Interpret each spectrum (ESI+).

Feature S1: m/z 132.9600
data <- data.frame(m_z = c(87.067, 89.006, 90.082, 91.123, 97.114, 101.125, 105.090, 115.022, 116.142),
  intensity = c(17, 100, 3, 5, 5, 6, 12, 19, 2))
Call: Likely inorganic or metal-containing ion. This scan alone may not settle the call. Retention 6.4 min.

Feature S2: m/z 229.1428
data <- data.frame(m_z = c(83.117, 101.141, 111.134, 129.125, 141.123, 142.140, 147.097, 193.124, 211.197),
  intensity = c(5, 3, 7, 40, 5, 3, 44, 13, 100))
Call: Ion formula probably C12H21O4+. This scan alone may not settle the call. Some main peaks are unassigned, so the spectrum may be mixed. Retention 6.4 min.

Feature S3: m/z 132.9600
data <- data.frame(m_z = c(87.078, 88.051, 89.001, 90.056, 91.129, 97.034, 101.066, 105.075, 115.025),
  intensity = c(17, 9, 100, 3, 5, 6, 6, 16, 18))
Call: Likely inorganic or metal-containing ion. This scan alone may not settle the call. Retention 6.4 min.

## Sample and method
Species: Homo sapiens
Instrument: LTQ Orbitrap Velos (Thermo Scientific)
Material: maternal plasma
Data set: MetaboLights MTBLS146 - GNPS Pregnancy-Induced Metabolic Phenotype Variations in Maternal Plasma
